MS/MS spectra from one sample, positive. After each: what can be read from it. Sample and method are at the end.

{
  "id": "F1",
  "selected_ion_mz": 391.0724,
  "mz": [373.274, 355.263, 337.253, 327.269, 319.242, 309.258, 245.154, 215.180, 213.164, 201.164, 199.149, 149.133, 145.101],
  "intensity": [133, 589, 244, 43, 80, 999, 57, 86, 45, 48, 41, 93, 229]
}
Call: Small ions: 149.133 C11H17+, 145.101 C11H13+. Retention time: 925 s.

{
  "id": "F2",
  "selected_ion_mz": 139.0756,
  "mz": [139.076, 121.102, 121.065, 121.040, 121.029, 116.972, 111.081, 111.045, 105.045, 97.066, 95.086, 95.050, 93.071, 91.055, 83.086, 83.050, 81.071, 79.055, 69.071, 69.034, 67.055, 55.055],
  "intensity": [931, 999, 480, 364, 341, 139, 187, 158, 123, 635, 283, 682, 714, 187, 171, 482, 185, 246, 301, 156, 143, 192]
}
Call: C8H11O2+; most likely C8H10O2 as [M+H]+. No structure assigned. (p = 0.96). Retention time: 930 s.
Annotated peaks: 55.055: C4H7+ loss of C4H4O2; 67.055: C5H7+ loss of C3H4O2; 69.034: C4H5O+ loss of C4H6O; 69.071: C5H9+ loss of C3H2O2; 79.055: C6H7+ loss of C2H4O2; 81.071: C6H9+ loss of C2H2O2; 83.050: C5H7O+ loss of C3H4O; 83.086: C6H11+ loss of C2O2; 91.055: C7H7+ loss of CH4O2; 93.071: C7H9+ loss of CH2O2; 95.050: C6H7O+ loss of C2H4O; 95.086: C7H11+ loss of CO2; 97.066: C6H9O+ loss of C2H2O; 111.045: C6H7O2+ loss of C2H4; 111.081: C7H11O+ loss of CO; 121.065: C8H9O+ loss of H2O; 139.076: C8H11O2+ (precursor)

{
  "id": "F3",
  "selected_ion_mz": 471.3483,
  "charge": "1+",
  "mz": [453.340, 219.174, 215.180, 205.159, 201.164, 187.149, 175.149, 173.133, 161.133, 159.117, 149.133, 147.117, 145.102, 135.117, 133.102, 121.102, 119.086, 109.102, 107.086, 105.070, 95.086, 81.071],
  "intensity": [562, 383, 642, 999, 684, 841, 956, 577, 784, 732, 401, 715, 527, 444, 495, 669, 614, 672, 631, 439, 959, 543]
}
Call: Mass differences fit H2O to 453.340. Small ions: 173.133 C13H17+, 161.133 C12H17+, 159.117 C12H15+, 149.133 C11H17+, 147.117 C11H15+, 145.102 C11H13+, 135.117 C10H15+, 133.102 C10H13+, 121.102 C9H13+, 119.086 C9H11+, 109.102 C8H13+, 107.086 C8H11+, 105.070 C8H9+, 95.086 C7H11+, 81.071 C6H9+. Retention time: 930 s.

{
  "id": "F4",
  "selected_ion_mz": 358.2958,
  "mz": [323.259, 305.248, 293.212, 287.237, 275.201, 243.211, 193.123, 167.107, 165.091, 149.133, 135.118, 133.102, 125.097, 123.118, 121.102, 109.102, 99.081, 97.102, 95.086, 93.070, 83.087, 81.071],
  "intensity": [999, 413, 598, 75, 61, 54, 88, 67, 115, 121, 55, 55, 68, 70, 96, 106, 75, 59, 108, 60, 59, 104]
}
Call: C20H40NO4+; most likely C20H36O4 as [M+NH4]+. No structure assigned. (p = 0.89). Retention time: 931 s.
Annotated peaks: 81.071: C6H9+; 83.087: C6H11+; 93.070: C7H9+; 95.086: C7H11+; 97.102: C7H13+; 99.081: C6H11O+; 109.102: C8H13+; 121.102: C9H13+; 123.118: C9H15+; 125.097: C8H13O+; 133.102: C10H13+; 135.118: C10H15+; 149.133: C11H17+; 165.091: C10H13O2+ loss of C10H27NO2; 167.107: C10H15O2+ loss of C10H25NO2; 193.123: C12H17O2+ loss of C8H23NO2; 243.211: C18H27+ loss of C2H13NO4; 287.237: C20H31O+ loss of H9NO3; 305.248: C20H33O2+ loss of 2 H2O + NH3; 323.259: C20H35O3+ loss of H2O + NH3

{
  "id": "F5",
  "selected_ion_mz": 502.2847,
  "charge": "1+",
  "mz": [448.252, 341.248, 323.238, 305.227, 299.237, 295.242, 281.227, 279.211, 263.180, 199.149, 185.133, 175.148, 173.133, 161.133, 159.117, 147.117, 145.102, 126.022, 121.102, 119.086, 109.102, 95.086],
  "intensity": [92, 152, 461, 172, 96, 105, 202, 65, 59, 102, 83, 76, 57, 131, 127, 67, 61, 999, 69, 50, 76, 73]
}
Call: C25H44NO7S+; most likely C25H43NO7S as [M+H]+. No structure assigned. Likely class: Steroids and steroid derivatives. (p = 0.95). Retention time: 935 s.
Ranked candidates for C25H43NO7S [M+H]+: CC(CC(=O)NCCS(=O)(=O)O)C1CCC2C3C(O)C(O)C4CC(O)CCC4(C)C3CCC12C (in silico) 12%; other 88%
Annotated peaks: 95.086: C7H11+; 109.102: C8H13+; 119.086: C9H11+; 121.102: C9H13+; 126.022: C2H8NO3S+; 145.102: C11H13+; 147.117: C11H15+; 159.117: C12H15+; 161.133: C12H17+; 173.133: C13H17+; 175.148: C13H19+; 185.133: C14H17+; 199.149: C15H19+; 263.180: C20H23+; 295.242: C22H31+; 305.227: C23H29+ loss of C2H15NO7S; 323.238: C23H31O+ loss of C2H13NO6S; 341.248: C23H33O2+ loss of C2H11NO5S

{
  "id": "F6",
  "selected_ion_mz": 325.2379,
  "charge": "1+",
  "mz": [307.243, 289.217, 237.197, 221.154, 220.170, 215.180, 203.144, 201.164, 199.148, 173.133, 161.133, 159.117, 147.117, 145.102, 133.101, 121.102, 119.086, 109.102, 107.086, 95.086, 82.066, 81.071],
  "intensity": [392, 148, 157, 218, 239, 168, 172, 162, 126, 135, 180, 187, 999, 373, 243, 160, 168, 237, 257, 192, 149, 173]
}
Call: Mass differences fit 2 H2O to 289.217. Small ions: 161.133 C12H17+, 147.117 C11H15+, 133.101 C10H13+, 121.102 C9H13+, 119.086 C9H11+, 109.102 C8H13+, 107.086 C8H11+, 95.086 C7H11+, 82.066 C5H8N+, 81.071 C6H9+. Retention time: 936 s.

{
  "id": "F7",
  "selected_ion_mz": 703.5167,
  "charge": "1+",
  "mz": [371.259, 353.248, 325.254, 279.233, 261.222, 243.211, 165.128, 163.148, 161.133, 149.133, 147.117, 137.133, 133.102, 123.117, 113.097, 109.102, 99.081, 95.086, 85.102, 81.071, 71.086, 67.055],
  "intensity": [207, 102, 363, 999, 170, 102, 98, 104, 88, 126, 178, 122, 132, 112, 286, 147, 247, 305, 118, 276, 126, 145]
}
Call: Candidate ion formulas, none certain: C42H71O8+, score 0.73. If right, neutral C42H70O8, [M+H]+. If C42H71O8+: main product ions: 371.259 C24H35O3+, 353.248 C24H33O2+, 325.254 C23H33O+, 279.233 C18H31O2+, 261.222 C18H29O+, 243.211 C18H27+, 165.128 C11H17O+, 163.148 C12H19+, 161.133 C12H17+, 149.133 C11H17+, 147.117 C11H15+, 137.133 C10H17+, 133.102 C10H13+, 123.117 C9H15+, 113.097 C7H13O+, 109.102 C8H13+, 99.081 C6H11O+, 95.086 C7H11+, 85.102 C6H13+, 81.071 C6H9+, 71.086 C5H11+, 67.055 C5H7+. Retention time: 936 s.

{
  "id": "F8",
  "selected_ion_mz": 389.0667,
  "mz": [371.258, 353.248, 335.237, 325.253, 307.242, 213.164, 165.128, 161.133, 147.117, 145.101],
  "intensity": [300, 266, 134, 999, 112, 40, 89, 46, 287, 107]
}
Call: Small ions: 147.117 C11H15+, 145.101 C11H13+. Retention time: 937 s.

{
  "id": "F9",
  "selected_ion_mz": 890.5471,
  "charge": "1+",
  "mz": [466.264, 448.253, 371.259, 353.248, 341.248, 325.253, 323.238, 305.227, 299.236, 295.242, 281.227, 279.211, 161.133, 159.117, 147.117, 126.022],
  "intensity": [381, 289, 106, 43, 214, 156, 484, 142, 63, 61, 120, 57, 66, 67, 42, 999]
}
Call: Small ions: 161.133 C12H17+, 159.117 C12H15+. Retention time: 938 s.

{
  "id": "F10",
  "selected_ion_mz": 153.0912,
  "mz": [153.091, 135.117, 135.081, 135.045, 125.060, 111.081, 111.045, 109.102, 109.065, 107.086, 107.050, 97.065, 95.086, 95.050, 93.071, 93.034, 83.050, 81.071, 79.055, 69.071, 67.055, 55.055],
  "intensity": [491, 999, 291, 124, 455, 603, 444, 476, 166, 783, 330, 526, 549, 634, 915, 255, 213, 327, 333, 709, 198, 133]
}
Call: C9H13O2+; most likely C9H12O2 as [M+H]+. No structure assigned. (p = 0.75). Retention time: 940 s.
Annotated peaks: 55.055: C4H7+ loss of C5H6O2; 67.055: C5H7+ loss of C4H6O2; 69.071: C5H9+ loss of C4H4O2; 79.055: C6H7+ loss of C3H6O2; 81.071: C6H9+ loss of C3H4O2; 83.050: C5H7O+ loss of C4H6O; 93.034: C6H5O+ loss of C3H8O; 93.071: C7H9+ loss of C2H4O2; 95.050: C6H7O+ loss of C3H6O; 95.086: C7H11+ loss of C2H2O2; 97.065: C6H9O+ loss of C3H4O; 107.050: C7H7O+ loss of C2H6O; 107.086: C8H11+ loss of CH2O2; 109.065: C7H9O+ loss of C2H4O; 109.102: C8H13+ loss of CO2; 111.045: C6H7O2+ loss of C3H6; 111.081: C7H11O+ loss of C2H2O; 125.060: C7H9O2+ loss of C2H4; 135.081: C9H11O+ loss of H2O; 153.091: C9H13O2+ (precursor)

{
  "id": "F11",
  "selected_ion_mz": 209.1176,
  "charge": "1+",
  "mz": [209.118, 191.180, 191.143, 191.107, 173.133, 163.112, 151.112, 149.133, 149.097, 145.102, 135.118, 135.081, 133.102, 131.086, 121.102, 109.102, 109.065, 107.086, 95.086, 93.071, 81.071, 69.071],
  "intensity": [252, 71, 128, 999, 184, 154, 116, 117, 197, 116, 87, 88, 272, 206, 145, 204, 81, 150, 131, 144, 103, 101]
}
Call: Ion formula C12H17O3+; adduct and structure open. A better scan would help confirm this. (p = 0.97). Retention time: 940 s.
Annotated peaks: 69.071: C5H9+ loss of C7H8O3; 81.071: C6H9+ loss of C6H8O3; 93.071: C7H9+ loss of C5H8O3; 95.086: C7H11+ loss of C5H6O3; 107.086: C8H11+ loss of C4H6O3; 109.065: C7H9O+ loss of C5H8O2; 109.102: C8H13+ loss of C4H4O3; 121.102: C9H13+ loss of C3H4O3; 131.086: C10H11+ loss of C2H6O3; 133.102: C10H13+ loss of C2H4O3; 135.081: C9H11O+ loss of C3H6O2; 135.118: C10H15+ loss of C2H2O3; 145.102: C11H13+ loss of CH2O2 + H2O; 149.097: C10H13O+ loss of C2H4O2; 151.112: C10H15O+ loss of C2H2O2; 163.112: C11H15O+ loss of CH2O2; 191.107: C12H15O2+ loss of H2O; 209.118: C12H17O3+ (precursor)

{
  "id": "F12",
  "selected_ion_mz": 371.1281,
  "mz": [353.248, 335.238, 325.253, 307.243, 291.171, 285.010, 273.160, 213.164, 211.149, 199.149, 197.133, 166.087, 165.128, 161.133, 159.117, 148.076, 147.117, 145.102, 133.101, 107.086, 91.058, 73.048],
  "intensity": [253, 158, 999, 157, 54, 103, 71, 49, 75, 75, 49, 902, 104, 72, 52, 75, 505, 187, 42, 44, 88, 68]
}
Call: Small ions: 161.133 C12H17+, 159.117 C12H15+, 147.117 C11H15+, 145.102 C11H13+. Retention time: 942 s.

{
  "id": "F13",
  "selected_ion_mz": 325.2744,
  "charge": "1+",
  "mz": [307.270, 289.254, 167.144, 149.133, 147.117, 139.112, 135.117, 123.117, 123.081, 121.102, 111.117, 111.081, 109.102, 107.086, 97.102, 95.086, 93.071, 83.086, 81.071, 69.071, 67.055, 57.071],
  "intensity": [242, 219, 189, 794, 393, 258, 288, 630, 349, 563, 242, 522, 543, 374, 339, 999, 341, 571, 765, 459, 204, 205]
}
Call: Mass differences fit 2 H2O to 289.254. Small ions: 167.144 C11H19O+, 149.133 C11H17+, 135.117 C10H15+, 123.117 C9H15+, 123.081 C8H11O+, 121.102 C9H13+, 111.117 C8H15+, 111.081 C7H11O+, 109.102 C8H13+, 107.086 C8H11+, 97.102 C7H13+, 95.086 C7H11+, 93.071 C7H9+, 83.086 C6H11+, 81.071 C6H9+, 69.071 C5H9+, 67.055 C5H7+, 57.071 C4H9+. Retention time: 944 s.

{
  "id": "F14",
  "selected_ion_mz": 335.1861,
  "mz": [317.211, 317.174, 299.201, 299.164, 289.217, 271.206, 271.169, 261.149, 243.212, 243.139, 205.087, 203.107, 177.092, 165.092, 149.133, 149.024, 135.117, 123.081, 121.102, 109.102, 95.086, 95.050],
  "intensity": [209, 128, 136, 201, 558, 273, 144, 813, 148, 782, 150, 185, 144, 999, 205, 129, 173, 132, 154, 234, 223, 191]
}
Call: C19H27O5+; most likely C19H26O5 as [M+H]+. No structure assigned. (p = 0.85). Retention time: 945 s.
Ranked candidates for C19H26O5 [M+H]+: Cc1c(C)c2c(c(C)c1O)CCC(C)(CCC(=O)C(C)C(=O)O)O2 (in silico) 14%; C=C(CC(=O)Oc1c(C)c(C)c2c(c1C)CCC(C)(CC)O2)OO 5%; other 81%
Annotated peaks: 95.050: C6H7O+; 95.086: C7H11+; 109.102: C8H13+; 121.102: C9H13+; 123.081: C8H11O+; 135.117: C10H15+; 149.024: C8H5O3+ loss of C11H22O2; 149.133: C11H17+ loss of C8H10O5; 165.092: C10H13O2+ loss of C9H14O3; 177.092: C11H13O2+ loss of C8H14O3; 203.107: C13H15O2+ loss of C6H12O3; 205.087: C12H13O3+ loss of C7H14O2; 243.139: C16H19O2+ loss of C3H8O3; 261.149: C16H21O3+ loss of C3H6O2; 271.169: C18H23O2+ loss of CH2O2 + H2O

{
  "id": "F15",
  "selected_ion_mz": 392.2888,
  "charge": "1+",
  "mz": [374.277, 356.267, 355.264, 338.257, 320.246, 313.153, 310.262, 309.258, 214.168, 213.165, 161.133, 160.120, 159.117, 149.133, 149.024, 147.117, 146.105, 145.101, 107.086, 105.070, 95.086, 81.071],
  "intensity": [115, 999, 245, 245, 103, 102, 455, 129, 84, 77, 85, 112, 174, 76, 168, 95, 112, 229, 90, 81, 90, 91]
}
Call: Ion formula C24H39O4+; adduct and structure open. The selected precursor is its M+1 isotope peak. Retention time: 945 s.

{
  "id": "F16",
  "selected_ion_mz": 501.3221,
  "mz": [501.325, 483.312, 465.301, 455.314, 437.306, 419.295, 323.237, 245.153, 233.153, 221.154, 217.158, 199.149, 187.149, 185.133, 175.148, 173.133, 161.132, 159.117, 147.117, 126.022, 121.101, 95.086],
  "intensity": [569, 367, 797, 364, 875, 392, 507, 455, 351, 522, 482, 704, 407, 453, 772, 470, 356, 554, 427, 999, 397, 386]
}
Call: Ion formula C30H45O6+; adduct and structure open. (p = 1.00). Retention time: 947 s.
Annotated peaks: 95.086: C7H11+; 121.101: C9H13+; 147.117: C11H15+; 159.117: C12H15+; 161.132: C12H17+; 173.133: C13H17+; 175.148: C13H19+; 185.133: C14H17+; 187.149: C14H19+; 199.149: C15H19+; 221.154: C14H21O2+; 323.237: C23H31O+ loss of C7H14O5; 419.295: C29H39O2+ loss of CH6O4; 437.306: C29H41O3+ loss of CH2O2 + H2O; 465.301: C30H41O4+ loss of 2 H2O; 483.312: C30H43O5+ loss of H2O; 501.325: C30H45O6+ (precursor)

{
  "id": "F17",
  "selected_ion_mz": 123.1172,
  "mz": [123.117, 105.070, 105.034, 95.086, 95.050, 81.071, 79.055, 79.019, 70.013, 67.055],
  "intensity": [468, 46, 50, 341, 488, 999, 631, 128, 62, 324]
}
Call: Ion formula C9H15+; adduct and structure open. A better scan would help confirm this. (p = 0.96). Retention time: 950 s.
Annotated peaks: 67.055: C5H7+ loss of C4H8; 79.055: C6H7+ loss of C3H8; 81.071: C6H9+ loss of C3H6; 95.086: C7H11+ loss of C2H4; 123.117: C9H15+ (precursor)

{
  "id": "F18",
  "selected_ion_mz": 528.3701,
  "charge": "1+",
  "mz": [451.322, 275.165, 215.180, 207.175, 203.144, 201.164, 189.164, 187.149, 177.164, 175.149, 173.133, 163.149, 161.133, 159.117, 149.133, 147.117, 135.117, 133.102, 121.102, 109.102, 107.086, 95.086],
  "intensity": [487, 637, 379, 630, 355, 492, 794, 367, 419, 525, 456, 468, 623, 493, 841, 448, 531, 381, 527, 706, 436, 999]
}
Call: C32H50NO5+; most likely C32H46O5 as [M+NH4]+. No structure assigned. (p = 0.76). Retention time: 951 s.
Annotated peaks: 95.086: C7H11+; 107.086: C8H11+; 109.102: C8H13+; 121.102: C9H13+; 133.102: C10H13+; 135.117: C10H15+; 147.117: C11H15+; 149.133: C11H17+; 159.117: C12H15+; 161.133: C12H17+; 163.149: C12H19+; 173.133: C13H17+; 175.149: C13H19+; 177.164: C13H21+; 187.149: C14H19+; 189.164: C14H21+; 201.164: C15H21+; 203.144: C14H19O+; 207.175: C14H23O+; 215.180: C16H23+; 275.165: C17H23O3+; 451.322: C30H43O3+ loss of C2H7NO2

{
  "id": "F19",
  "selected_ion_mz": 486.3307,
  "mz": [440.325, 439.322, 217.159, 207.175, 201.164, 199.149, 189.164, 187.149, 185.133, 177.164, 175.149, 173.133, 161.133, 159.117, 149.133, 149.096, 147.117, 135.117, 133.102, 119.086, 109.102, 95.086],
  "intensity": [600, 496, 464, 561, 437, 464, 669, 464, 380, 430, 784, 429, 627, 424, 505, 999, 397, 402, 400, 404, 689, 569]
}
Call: Ion formula C30H45O5+; adduct and structure open. The selected precursor is its M+1 isotope peak. (p = 0.91). Retention time: 952 s.

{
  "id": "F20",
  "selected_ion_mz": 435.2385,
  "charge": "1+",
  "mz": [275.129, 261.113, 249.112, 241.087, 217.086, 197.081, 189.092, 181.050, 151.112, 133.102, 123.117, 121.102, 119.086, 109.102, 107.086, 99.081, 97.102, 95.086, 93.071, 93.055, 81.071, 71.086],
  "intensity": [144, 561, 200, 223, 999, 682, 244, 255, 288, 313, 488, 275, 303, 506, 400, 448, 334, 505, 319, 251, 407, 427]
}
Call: Best ion formula, uncertain: C24H35O7+. (p = 0.59). Retention time: 953 s.
Annotated peaks: 71.086: C5H11+; 81.071: C6H9+; 93.055: C3H9O3+; 93.071: C7H9+; 95.086: C7H11+; 97.102: C7H13+; 99.081: C6H11O+; 107.086: C8H11+; 109.102: C8H13+; 119.086: C9H11+; 121.102: C9H13+; 123.117: C9H15+; 133.102: C10H13+; 151.112: C10H15O+; 181.050: C9H9O4+; 189.092: C12H13O2+; 197.081: C10H13O4+; 217.086: C13H13O3+; 261.113: C15H17O4+ loss of C9H18O3; 275.129: C16H19O4+ loss of C8H16O3

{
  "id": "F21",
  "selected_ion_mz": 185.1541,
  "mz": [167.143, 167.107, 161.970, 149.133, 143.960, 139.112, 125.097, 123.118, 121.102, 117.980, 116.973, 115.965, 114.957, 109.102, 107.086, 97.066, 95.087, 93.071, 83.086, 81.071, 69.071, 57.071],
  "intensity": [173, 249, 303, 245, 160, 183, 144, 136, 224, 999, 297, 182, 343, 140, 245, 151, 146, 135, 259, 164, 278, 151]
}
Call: C11H21O2+; most likely C11H20O2 as [M+H]+. No structure assigned. (p = 0.98). Retention time: 955 s.
Annotated peaks: 57.071: C4H9+ loss of C7H12O2; 69.071: C5H9+ loss of C6H12O2; 81.071: C6H9+ loss of C5H12O2; 83.086: C6H11+ loss of C5H10O2; 93.071: C7H9+ loss of C4H12O2; 95.087: C7H11+ loss of C4H10O2; 97.066: C6H9O+ loss of C5H12O; 107.086: C8H11+ loss of C3H10O2; 109.102: C8H13+ loss of C3H8O2; 121.102: C9H13+ loss of C2H8O2; 123.118: C9H15+ loss of C2H6O2; 125.097: C8H13O+ loss of C3H8O; 139.112: C9H15O+ loss of C2H6O; 149.133: C11H17+ loss of 2 H2O; 167.143: C11H19O+ loss of H2O

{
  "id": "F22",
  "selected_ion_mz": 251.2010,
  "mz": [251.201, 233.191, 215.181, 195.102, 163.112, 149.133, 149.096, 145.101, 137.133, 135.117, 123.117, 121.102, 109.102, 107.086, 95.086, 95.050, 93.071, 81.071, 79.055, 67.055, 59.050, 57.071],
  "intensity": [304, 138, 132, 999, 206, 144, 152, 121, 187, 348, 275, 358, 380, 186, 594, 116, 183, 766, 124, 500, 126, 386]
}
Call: Ion formula C16H27O2+; adduct and structure open. (p = 1.00). Retention time: 958 s.
Annotated peaks: 57.071: C4H9+ loss of C12H18O2; 59.050: C3H7O+ loss of C13H20O; 67.055: C5H7+ loss of C11H20O2; 79.055: C6H7+ loss of C10H20O2; 81.071: C6H9+ loss of C10H18O2; 93.071: C7H9+ loss of C9H18O2; 95.050: C6H7O+ loss of C10H20O; 95.086: C7H11+ loss of C9H16O2; 107.086: C8H11+ loss of C8H16O2; 109.102: C8H13+ loss of C8H14O2; 121.102: C9H13+ loss of C7H14O2; 123.117: C9H15+ loss of C7H12O2; 135.117: C10H15+ loss of C6H12O2; 137.133: C10H17+ loss of C6H10O2; 149.096: C10H13O+ loss of C6H14O; 149.133: C11H17+ loss of C5H10O2; 163.112: C11H15O+ loss of C5H12O; 215.181: C16H23+ loss of 2 H2O; 233.191: C16H25O+ loss of H2O; 251.201: C16H27O2+ (precursor)

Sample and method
Organism or sample type: Mus musculus
MS platform: Q-Exactive
Study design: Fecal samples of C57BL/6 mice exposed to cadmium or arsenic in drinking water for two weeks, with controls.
Material: feces
Strain: C57BL/6
Method: nanoLC Q-Exactive positive DDA
Medium: drinking water
Time: 2 weeks exposure
Study: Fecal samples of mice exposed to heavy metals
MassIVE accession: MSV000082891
